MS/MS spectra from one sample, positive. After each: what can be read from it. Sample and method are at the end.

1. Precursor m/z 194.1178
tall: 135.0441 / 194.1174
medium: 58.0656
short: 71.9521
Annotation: [M]+ of C11H16NO2; a weak lead is (4-carboxyphenyl)methyl-trimethylazanium, C[N+](C)(C)Cc1ccc(C(=O)O)cc1 or something close to it. (p = 0.52). It comes off at 2.4 min.
Peak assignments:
- m/z 58.0656 C3H8N+ (loss of C8H8O2)
- m/z 135.0441 C8H7O2+ (loss of C3H9N)
- m/z 194.1174 precursor
Ranked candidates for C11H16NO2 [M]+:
- (4-carboxyphenyl)methyl-trimethylazanium, C[N+](C)(C)Cc1ccc(C(=O)O)cc1, p=0.35
- (3-carboxyphenyl)methyl-trimethylazanium, C[N+](C)(C)Cc1cccc(C(=O)O)c1, p=0.06
- other, p=0.59

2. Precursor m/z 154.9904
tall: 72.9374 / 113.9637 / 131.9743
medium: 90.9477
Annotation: Reads as inorganic or metal-containing ion. (p = 0.80). It comes off at 2.4 min.

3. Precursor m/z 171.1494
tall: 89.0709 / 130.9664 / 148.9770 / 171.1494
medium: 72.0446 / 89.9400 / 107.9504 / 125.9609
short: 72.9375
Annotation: Ion formula probably C9H19N2O+. Some main peaks are unassigned, so the spectrum may be mixed. It comes off at 2.4 min.

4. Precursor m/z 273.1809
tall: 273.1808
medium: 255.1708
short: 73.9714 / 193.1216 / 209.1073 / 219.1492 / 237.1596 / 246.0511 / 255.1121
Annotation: Ion formula probably C13H25N2O4+. (p = 0.50). It comes off at 2.4 min.
Peak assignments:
- m/z 193.1216 C12H17O2+ (loss of CH8N2O2)
- m/z 219.1492 C13H19N2O+ (loss of 3 H2O)
- m/z 237.1596 C13H21N2O2+ (loss of 2 H2O)
- m/z 255.1708 C13H23N2O3+ (loss of H2O)
- m/z 273.1808 precursor

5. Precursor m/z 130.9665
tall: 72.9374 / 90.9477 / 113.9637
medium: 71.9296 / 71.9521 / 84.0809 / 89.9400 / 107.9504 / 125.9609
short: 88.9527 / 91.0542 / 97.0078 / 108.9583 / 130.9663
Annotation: Reads as inorganic or metal-containing ion. (p = 0.80). It comes off at 2.5 min.

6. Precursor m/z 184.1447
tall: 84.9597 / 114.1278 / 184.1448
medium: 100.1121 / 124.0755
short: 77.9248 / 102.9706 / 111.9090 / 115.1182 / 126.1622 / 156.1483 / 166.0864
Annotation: Likely formula C9H17N3O ([M+H]+, ion C9H18N3O+). A better scan would help confirm this. (p = 0.84). It comes off at 2.5 min.
Peak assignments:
- m/z 100.1121 C6H14N+ (loss of C3H4N2O)
- m/z 114.1278 C7H16N+ (loss of C2H2N2O)
- m/z 124.0755 C7H10NO+ (loss of C2H8N2)
- m/z 184.1448 precursor

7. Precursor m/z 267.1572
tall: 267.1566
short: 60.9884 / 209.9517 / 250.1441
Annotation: Ion formula probably C13H24NaO4+. A better scan would help confirm this. It comes off at 2.5 min.

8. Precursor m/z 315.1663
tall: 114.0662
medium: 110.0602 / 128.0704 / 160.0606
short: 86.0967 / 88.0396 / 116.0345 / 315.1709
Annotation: Candidate ion formulas, none certain: C13H23N4O5+ 0.76. The first would be C13H22N4O5 as [M+H]+. Assuming C13H23N4O5+: fragments: 160.0606 C6H10NO4+, 128.0704 C6H10NO2+, 116.0345 C4H6NO3+, 114.0662 C4H8N3O+, 110.0602 C6H8NO+, 88.0396 C3H6NO2+, 86.0967 C5H12N+. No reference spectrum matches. It comes off at 2.5 min.

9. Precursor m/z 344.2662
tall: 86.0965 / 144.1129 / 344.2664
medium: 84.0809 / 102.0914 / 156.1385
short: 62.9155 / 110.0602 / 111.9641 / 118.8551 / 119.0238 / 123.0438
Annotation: Low-mass fragments fit 156.1385 C9H18NO+, 144.1129 C6H14N3O+, 123.0438 C7H7O2+, 110.0602 C6H8NO+, 102.0914 C5H12NO+, 86.0965 C5H12N+, 84.0809 C5H10N+. Often a marker: 86.0965 (leucine or isoleucine immonium), 84.0809 (lysine or pipecolate immonium); isomers are possible. Candidate ion formulas, none certain: C16H34N5O3+ 0.08. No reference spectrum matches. It comes off at 2.5 min.

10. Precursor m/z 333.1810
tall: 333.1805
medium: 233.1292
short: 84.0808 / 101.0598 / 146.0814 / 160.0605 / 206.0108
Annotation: Likely formula C18H24N2O4 ([M+H]+, ion C18H25N2O4+). A better scan would help confirm this. (p = 0.74). It comes off at 2.5 min.
Peak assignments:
- m/z 84.0808 C5H10N+
- m/z 101.0598 C5H9O2+
- m/z 146.0814 C6H12NO3+ (loss of C12H13NO)
- m/z 160.0605 C6H10NO4+ (loss of C12H15N)
- m/z 233.1292 C13H17N2O2+ (loss of C5H8O2)
- m/z 333.1805 precursor

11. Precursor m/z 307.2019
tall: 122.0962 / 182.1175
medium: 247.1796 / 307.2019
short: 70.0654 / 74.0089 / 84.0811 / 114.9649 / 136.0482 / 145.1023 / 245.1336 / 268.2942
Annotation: Likely formula C17H26N2O3 ([M+H]+, ion C17H27N2O3+). (p = 0.77). It comes off at 2.5 min.
Peak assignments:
- m/z 70.0654 C4H8N+
- m/z 84.0811 C5H10N+
- m/z 122.0962 C8H12N+ (loss of C9H15NO3)
- m/z 182.1175 C10H16NO2+ (loss of C7H11NO)
- m/z 247.1796 C15H23N2O+ (loss of C2H4O2)
- m/z 307.2019 precursor

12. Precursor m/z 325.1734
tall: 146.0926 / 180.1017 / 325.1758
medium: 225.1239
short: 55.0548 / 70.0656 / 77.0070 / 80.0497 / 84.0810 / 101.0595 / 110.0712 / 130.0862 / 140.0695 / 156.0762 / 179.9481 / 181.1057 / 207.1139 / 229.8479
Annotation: Low-mass fragments fit 146.0926 C5H12N3O2+, 130.0862 C6H12NO2+, 110.0712 C5H8N3+, 101.0595 C5H9O2+, 84.0810 C5H10N+, 80.0497 C5H6N+, 70.0656 C4H8N+, 55.0548 C4H7+. Formula: undetermined. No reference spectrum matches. It comes off at 2.5 min.

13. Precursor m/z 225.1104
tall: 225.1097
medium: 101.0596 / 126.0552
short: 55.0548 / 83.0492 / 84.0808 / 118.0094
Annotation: Low-mass fragments fit 101.0596 C5H9O2+, 84.0808 C5H10N+, 83.0492 C5H7O+, 55.0548 C4H7+. Formula: undetermined. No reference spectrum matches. It comes off at 2.5 min.

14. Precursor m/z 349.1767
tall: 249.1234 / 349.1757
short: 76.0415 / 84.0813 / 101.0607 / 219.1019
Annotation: Ion formula probably C18H25N2O5+. A better scan would help confirm this. (p = 0.70). It comes off at 2.5 min.
Peak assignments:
- m/z 84.0813 C5H10N+
- m/z 219.1019 C13H15O3+ (loss of C5H10N2O2)
- m/z 249.1234 C13H17N2O3+ (loss of C5H8O2)
- m/z 349.1757 precursor

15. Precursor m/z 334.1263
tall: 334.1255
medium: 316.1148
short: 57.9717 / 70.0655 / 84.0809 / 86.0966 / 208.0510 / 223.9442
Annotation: Ion formula probably C15H21NNaO6+. (p = 0.71). It comes off at 2.6 min.
Peak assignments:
- m/z 70.0655 C4H8N+
- m/z 84.0809 C5H10N+
- m/z 86.0966 C5H12N+
- m/z 208.0510 C14H8O2+•
- m/z 316.1148 C15H19NNaO5+ (loss of H2O)
- m/z 334.1255 precursor

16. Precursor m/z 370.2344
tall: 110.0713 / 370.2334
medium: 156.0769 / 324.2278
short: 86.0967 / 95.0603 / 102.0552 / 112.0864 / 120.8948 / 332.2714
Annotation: Ion formula probably C18H32N3O5+. Class: Carboxylic acids and derivatives. (p = 0.84). It comes off at 2.6 min.
Peak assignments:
- m/z 86.0967 C5H12N+
- m/z 95.0603 C5H7N2+
- m/z 102.0552 C4H8NO2+
- m/z 110.0713 C5H8N3+
- m/z 112.0864 C5H10N3+
- m/z 156.0769 C6H10N3O2+
- m/z 324.2278 C17H30N3O3+ (loss of CH2O2)
- m/z 370.2334 precursor

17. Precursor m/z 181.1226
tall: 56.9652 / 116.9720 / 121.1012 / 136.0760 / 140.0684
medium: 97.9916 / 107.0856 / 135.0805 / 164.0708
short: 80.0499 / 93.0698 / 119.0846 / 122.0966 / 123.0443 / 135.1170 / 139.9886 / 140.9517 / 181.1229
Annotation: Likely formula C11H16O2 ([M+H]+, ion C11H17O2+). Some main peaks are unassigned, so the spectrum may be mixed. It comes off at 2.6 min.

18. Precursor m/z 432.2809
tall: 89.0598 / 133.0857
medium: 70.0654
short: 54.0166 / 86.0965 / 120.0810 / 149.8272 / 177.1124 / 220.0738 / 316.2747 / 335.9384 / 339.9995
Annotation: [M+NH4]+ of C18H38O10, probably Nonaethylene glycol, OCCOCCOCCOCCOCCOCCOCCOCCOCCO. Class: Organooxygen compounds. (p = 0.83). It comes off at 2.6 min.
Peak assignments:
- m/z 89.0598 C4H9O2+ from *CCOCCO
- m/z 133.0857 C6H13O3+ from *CCOCCOCCO
- m/z 177.1124 C8H17O4+ from *CCOCCOCCOCCO
Ranked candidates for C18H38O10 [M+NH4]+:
- Nonaethylene glycol, OCCOCCOCCOCCOCCOCCOCCOCCOCCO, p=0.83
- other, p=0.17

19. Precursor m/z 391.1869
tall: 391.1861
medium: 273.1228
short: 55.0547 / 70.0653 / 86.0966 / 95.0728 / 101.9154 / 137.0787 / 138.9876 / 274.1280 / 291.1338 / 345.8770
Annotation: Low-mass fragments fit 86.0966 C5H12N+, 70.0653 C4H8N+, 55.0547 C4H7+. Candidate ion formulas, none certain: C20H27N2O6+ 0.32. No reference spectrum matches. It comes off at 2.6 min.

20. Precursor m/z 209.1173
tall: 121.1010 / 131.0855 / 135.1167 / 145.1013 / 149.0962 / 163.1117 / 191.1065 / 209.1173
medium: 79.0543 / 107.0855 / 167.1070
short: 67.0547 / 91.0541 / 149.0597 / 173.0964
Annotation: [M+H-H2O]+ of C12H18O4; a weak lead is 12-hydroxyjasmonic acid, O=C(O)CC1CCC(=O)C1CC=CCCO or something close to it. (p = 0.63). It comes off at 2.7 min.
Peak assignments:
- m/z 67.0547 C5H7+ (loss of C7H10O3)
- m/z 79.0543 C6H7+ (loss of C6H10O3)
- m/z 91.0541 C7H7+ (loss of C5H10O3)
- m/z 107.0855 C8H11+ (loss of C4H6O3)
- m/z 121.1010 C9H13+ (loss of C3H4O3)
- m/z 131.0855 C10H11+ (loss of C2H6O3)
- m/z 135.1167 C10H15+ (loss of C2H2O3)
- m/z 145.1013 C11H13+ (loss of CH2O2 + H2O)
- m/z 149.0597 C9H9O2+ (loss of C3H8O)
- m/z 149.0962 C10H13O+ (loss of C2H4O2)
- m/z 163.1117 C11H15O+ (loss of CH2O2)
- m/z 167.1070 C10H15O2+ (loss of C2H2O)
- m/z 173.0964 C12H13O+ (loss of 2 H2O)
- m/z 191.1065 C12H15O2+ (loss of H2O)
- m/z 209.1173 precursor
Ranked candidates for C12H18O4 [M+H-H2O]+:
- 12-hydroxyjasmonic acid, O=C(O)CC1CCC(=O)C1CC=CCCO, p=0.22
- 4'-hydroxyjasmonic acid, CC(O)C=CCC1C(=O)CCC1CC(=O)O, p=0.06
- other, p=0.72

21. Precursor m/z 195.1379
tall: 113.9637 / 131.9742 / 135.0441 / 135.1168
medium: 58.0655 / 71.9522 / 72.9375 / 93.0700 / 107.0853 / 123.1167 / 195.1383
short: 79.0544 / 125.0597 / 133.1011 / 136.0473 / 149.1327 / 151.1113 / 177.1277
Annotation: Likely formula C12H18O2 ([M+H]+, ion C12H19O2+). It comes off at 2.7 min.

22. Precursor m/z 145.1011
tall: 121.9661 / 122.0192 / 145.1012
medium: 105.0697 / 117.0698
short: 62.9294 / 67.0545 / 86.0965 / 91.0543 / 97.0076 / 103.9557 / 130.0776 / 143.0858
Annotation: Ion formula C11H13+; adduct and structure open. A better scan would help confirm this. It comes off at 2.7 min.

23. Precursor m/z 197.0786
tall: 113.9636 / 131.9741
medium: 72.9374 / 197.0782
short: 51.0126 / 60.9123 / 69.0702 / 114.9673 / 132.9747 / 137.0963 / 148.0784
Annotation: Reads as inorganic or metal-containing ion. (p = 0.80). It comes off at 2.7 min.

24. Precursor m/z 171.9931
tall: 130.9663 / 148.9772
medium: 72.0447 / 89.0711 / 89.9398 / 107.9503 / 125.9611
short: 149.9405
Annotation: Reads as inorganic or metal-containing ion. (p = 0.80). It comes off at 2.7 min.

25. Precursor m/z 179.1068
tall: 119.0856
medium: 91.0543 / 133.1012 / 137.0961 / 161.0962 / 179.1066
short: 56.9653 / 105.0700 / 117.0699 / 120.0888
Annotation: Likely formula C11H14O2 ([M+H]+, ion C11H15O2+). (p = 0.79). It comes off at 2.7 min.
Peak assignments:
- m/z 91.0543 C7H7+ (loss of C4H8O2)
- m/z 105.0700 C8H9+ (loss of C3H6O2)
- m/z 117.0699 C9H9+ (loss of C2H6O2)
- m/z 119.0856 C9H11+ (loss of C2H4O2)
- m/z 133.1012 C10H13+ (loss of CH2O2)
- m/z 137.0961 C9H13O+ (loss of C2H2O)
- m/z 161.0962 C11H13O+ (loss of H2O)
- m/z 179.1066 precursor

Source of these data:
Organism: Rattus
Instrument: Q Exactive
Preparation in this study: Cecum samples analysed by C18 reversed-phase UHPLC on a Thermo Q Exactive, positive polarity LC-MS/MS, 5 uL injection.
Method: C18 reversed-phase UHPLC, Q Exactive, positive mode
Material: cecum
Data set: SEED - Rat Cecum
